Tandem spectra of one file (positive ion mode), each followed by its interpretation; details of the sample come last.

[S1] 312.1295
MZ 86.0609 INT 43 = C4H8NO+
MZ 103.0397 INT 82 = C4H7O3+
MZ 105.0375 INT 72
MZ 115.0394 INT 51 = C5H7O3+
MZ 127.0395 INT 33 = C6H7O3+
MZ 145.0499 INT 43 = C6H9O4+
MZ 175.0605 INT 73 = C7H11O5+
MZ 185.0448 INT 100 = C8H9O5+
MZ 277.0921 INT 69 = C11H17O8+ (H2O + NH3 lost)
MZ 296.0745 INT 59
Assignment: Best ion formula, uncertain: C11H22NO9+. This ion alone may not settle the call. Retention time: 94 s.

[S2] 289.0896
MZ 86.0609 INT 6
MZ 129.0552 INT 4 = C6H9O3+
MZ 151.0728 INT 3 = C7H12NaO2+
MZ 157.0110 INT 4 = C4H6NaO5+
MZ 157.0475 INT 3 = C5H10NaO4+
MZ 169.0474 INT 2 = C6H10NaO4+
MZ 219.0478 INT 2 = C6H12NaO7+ (C4H6O lost)
MZ 227.0526 INT 7 = C8H12NaO6+ (C2H6O2 lost)
MZ 228.0667 INT 2
MZ 289.0892 INT 100 = precursor
Assignment: Likely formula C10H18O8 ([M+Na]+, ion C10H18NaO8+). This scan alone may not settle the call. Retention time: 92 s.

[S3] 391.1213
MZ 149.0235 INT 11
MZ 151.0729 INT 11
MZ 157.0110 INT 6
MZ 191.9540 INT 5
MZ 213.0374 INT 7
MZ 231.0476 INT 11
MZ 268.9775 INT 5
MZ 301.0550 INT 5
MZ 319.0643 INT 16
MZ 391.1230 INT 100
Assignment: Unassigned. Retention time: 93 s.

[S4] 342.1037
MZ 145.0498 INT 50 = C6H9O4+
MZ 150.9512 INT 100
MZ 164.9846 INT 65
MZ 168.9618 INT 41 = C2HO9+
MZ 191.0005 INT 75
MZ 191.0553 INT 75 = C7H11O6+
MZ 193.9987 INT 44
MZ 211.9803 INT 43
MZ 224.9881 INT 63 = C5H5O10+
MZ 289.0556 INT 53 = C11H13O9+ (2 H2O + NH3 lost)
Assignment: Best ion formula, uncertain: C11H20NO11+. This ion alone may not settle the call. Retention time: 93 s.

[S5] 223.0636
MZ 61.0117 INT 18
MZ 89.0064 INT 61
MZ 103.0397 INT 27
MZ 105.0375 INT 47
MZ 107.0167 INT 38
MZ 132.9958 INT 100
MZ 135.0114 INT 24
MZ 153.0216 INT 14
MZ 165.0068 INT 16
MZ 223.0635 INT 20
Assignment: Neutral losses: C6H10O5 to 61.0117. Small ions: 103.0397 C4H7O3+. Retention time: 92 s.

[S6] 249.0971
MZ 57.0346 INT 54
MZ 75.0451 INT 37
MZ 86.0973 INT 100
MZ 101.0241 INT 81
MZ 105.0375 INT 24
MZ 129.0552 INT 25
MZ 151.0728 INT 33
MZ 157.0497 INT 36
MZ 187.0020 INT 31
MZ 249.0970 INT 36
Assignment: Small ions: 101.0241 C4H5O3+, 86.0973 C5H12N+, 75.0451 C3H7O2+, 57.0346 C3H5O+. Possible markers: 86.0973 (leucine or isoleucine immonium). Retention time: 93 s.

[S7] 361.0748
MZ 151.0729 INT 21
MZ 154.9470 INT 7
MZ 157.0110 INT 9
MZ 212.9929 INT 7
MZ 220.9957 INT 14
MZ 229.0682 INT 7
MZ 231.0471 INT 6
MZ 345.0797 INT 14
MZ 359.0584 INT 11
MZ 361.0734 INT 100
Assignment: Not annotated. Retention time: 94 s.

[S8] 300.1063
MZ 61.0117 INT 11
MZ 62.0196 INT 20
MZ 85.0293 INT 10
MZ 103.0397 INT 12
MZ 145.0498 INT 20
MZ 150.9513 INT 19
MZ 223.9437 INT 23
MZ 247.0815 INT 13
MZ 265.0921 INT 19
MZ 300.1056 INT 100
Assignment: Small ions: 103.0397 C4H7O3+, 85.0293 C4H5O2+. Retention time: 94 s.

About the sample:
Organism or sample type: Fusarium fujikuroi
MS platform: Q Exactive
Material: culture extract
Treatment: unconditioned medium control
Medium: low-nitrogen ICI medium (6 mM NH4NO3)
Project: Fusarium
